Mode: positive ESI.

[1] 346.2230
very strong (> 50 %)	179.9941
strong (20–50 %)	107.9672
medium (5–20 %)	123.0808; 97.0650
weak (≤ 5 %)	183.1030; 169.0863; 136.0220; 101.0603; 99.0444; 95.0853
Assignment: Tentative composition C17H32NO6+. Elutes at 401 s.

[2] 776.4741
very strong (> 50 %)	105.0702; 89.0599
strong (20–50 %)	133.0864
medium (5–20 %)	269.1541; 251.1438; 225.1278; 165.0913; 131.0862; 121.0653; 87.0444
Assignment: Fragments with one fitting formula: 133.0864 C6H13O3+, 131.0862 C10H11+, 121.0653 C8H9O+, 105.0702 C8H9+, 89.0599 C4H9O2+, 87.0444 C4H7O2+. Often a marker: 133.0864 (polyethylene glycol unit), 89.0599 (polyethylene glycol unit); isomers are possible. No formula scored well. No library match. Elutes at 401 s.

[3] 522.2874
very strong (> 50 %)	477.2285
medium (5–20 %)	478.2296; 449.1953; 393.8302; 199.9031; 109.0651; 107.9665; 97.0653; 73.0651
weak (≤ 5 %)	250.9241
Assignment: Mass differences fit C2H7N to 477.2285. Fragments with one fitting formula: 109.0651 C7H9O+, 97.0653 C6H9O+, 73.0651 C4H9O+. Candidate ion formulas, none certain: C31H40NO6+ (53% of fragment height). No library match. Elutes at 402 s.

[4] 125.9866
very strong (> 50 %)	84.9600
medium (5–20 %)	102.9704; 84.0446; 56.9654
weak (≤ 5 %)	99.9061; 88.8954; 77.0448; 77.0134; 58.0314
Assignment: Likely calcium adduct ion: CaC3H4NO2+. Elutes at 391 s.

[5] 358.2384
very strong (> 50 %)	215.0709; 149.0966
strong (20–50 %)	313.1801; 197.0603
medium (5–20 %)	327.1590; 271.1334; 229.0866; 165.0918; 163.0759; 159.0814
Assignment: Tentative composition C22H32NO3+. Elutes at 401 s.
Peak assignments: m/z 313.1801 C20H25O3+ (loss of C2H7N); m/z 271.1334 C17H19O3+ (loss of C5H13N); m/z 229.0866 C14H13O3+; m/z 215.0709 C13H11O3+; m/z 165.0918 C10H13O2+; m/z 163.0759 C10H11O2+; m/z 159.0814 C11H11O+; m/z 149.0966 C10H13O+

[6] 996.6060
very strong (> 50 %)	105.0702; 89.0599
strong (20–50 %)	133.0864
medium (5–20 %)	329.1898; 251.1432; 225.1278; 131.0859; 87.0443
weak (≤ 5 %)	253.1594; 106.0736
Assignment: Fragments with one fitting formula: 133.0864 C6H13O3+, 131.0859 C10H11+, 105.0702 C8H9+, 89.0599 C4H9O2+, 87.0443 C4H7O2+. Often a marker: 133.0864 (polyethylene glycol unit), 89.0599 (polyethylene glycol unit); isomers are possible. No formula scored well. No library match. Elutes at 395 s.

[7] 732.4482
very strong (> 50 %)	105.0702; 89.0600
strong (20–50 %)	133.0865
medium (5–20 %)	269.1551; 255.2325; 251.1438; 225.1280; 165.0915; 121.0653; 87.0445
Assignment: Fragments with one fitting formula: 133.0865 C6H13O3+, 121.0653 C8H9O+, 105.0702 C8H9+, 89.0600 C4H9O2+, 87.0445 C4H7O2+. Often a marker: 133.0865 (polyethylene glycol unit), 89.0600 (polyethylene glycol unit); isomers are possible. No formula scored well. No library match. Elutes at 402 s.

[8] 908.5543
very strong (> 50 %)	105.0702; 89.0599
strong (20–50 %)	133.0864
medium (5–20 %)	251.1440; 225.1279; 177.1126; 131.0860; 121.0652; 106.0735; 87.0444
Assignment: Fragments with one fitting formula: 133.0864 C6H13O3+, 131.0860 C10H11+, 121.0652 C8H9O+, 105.0702 C8H9+, 89.0599 C4H9O2+, 87.0444 C4H7O2+. Often a marker: 133.0864 (polyethylene glycol unit), 89.0599 (polyethylene glycol unit); isomers are possible. No formula scored well. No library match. Elutes at 399 s.

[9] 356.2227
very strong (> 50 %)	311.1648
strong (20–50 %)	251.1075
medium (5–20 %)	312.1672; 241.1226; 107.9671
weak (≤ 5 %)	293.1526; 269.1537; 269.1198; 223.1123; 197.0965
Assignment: Mass differences fit C2H7N to 311.1648. Candidate ion formulas, none certain: C22H30NO3+ (53% of fragment height). The first would be C22H29NO3 as [M+H]+. Under C22H30NO3+: peaks explained: 311.1648 C20H23O3+, 241.1226 C16H17O2+. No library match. Elutes at 393 s.

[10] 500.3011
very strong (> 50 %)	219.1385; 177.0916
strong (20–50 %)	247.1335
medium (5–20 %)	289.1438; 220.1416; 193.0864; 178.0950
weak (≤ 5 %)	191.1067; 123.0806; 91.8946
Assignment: Tentative composition C29H42NO6+. Elutes at 400 s.
Peak assignments: m/z 289.1438 C17H21O4+; m/z 247.1335 C15H19O3+; m/z 219.1385 C14H19O2+; m/z 193.0864 C11H13O3+; m/z 177.0916 C11H13O2+

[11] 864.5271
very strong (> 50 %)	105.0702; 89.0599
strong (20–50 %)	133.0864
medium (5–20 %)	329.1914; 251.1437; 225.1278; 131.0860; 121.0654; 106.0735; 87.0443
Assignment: Fragments with one fitting formula: 133.0864 C6H13O3+, 131.0860 C10H11+, 121.0654 C8H9O+, 105.0702 C8H9+, 89.0599 C4H9O2+, 87.0443 C4H7O2+. Often a marker: 133.0864 (polyethylene glycol unit), 89.0599 (polyethylene glycol unit); isomers are possible. No formula scored well. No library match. Elutes at 398 s.

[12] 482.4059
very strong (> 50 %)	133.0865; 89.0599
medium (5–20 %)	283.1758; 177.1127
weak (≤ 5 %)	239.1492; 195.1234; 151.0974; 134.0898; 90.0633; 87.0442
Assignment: C25H56NO7+; most likely C25H52O7 as [M+NH4]+. No structure assigned. Elutes at 403 s.
Ranked candidates for C25H52O7 [M+NH4]+: CCCCCCCCCCCCCOCCOCCOCCOCCOCCOCCO: 0.27; CCCCCCCCCCCC(C)OCCOCCOCCOCCOCCOCCO (in silico): 0.08; not listed: 0.65
Peak assignments: m/z 283.1758 C12H27O7+

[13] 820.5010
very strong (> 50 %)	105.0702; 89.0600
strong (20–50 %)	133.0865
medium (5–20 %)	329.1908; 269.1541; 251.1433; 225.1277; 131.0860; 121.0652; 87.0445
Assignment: Fragments with one fitting formula: 133.0865 C6H13O3+, 131.0860 C10H11+, 121.0652 C8H9O+, 105.0702 C8H9+, 89.0600 C4H9O2+, 87.0445 C4H7O2+. Often a marker: 133.0865 (polyethylene glycol unit), 89.0600 (polyethylene glycol unit); isomers are possible. No formula scored well. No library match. Elutes at 400 s.

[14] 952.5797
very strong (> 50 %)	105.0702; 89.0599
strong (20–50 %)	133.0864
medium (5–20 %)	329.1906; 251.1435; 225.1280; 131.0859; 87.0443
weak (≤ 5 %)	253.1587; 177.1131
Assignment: Fragments with one fitting formula: 133.0864 C6H13O3+, 131.0859 C10H11+, 105.0702 C8H9+, 89.0599 C4H9O2+, 87.0443 C4H7O2+. Often a marker: 133.0864 (polyethylene glycol unit), 89.0599 (polyethylene glycol unit); isomers are possible. No formula scored well. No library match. Elutes at 396 s.

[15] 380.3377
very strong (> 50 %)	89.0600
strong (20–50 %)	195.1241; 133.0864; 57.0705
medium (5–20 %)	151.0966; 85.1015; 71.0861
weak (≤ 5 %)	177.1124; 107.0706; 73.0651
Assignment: Likely 3,6,9,12-Tetraoxatetracosan-1-ol, CCCCCCCCCCCCOCCOCCOCCOCCO or a close isomer (C20H42O5, [M+NH4]+). Elutes at 389 s.
Ranked candidates for C20H42O5 [M+NH4]+: 3,6,9,12-Tetraoxatetracosan-1-ol, CCCCCCCCCCCCOCCOCCOCCOCCO: 0.81; 2-[2-[2-[2-(5-methylundecoxy)ethoxy]ethoxy]ethoxy]ethanol, CCCCCCC(C)CCCCOCCOCCOCCOCCO: 0.05; not listed: 0.14
Peak assignments: m/z 195.1241 C8H19O5+; m/z 151.0966 C6H15O4+; m/z 107.0706 C4H11O3+; m/z 85.1015 C6H13+; m/z 73.0651 C4H9O+; m/z 71.0861 C5H11+; m/z 57.0705 C4H9+

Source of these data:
Organism: Homo sapiens
MS platform: Q Exactive
Study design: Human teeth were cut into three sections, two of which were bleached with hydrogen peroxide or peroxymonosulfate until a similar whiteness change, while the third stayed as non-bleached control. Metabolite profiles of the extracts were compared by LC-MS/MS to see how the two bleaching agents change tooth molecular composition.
Treatment: peroxymonosulfate bleaching
Method: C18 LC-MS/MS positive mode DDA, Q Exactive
Material: tooth crown (enamel and dentin)
Data set: phase 3 300 human teeth samples
MassIVE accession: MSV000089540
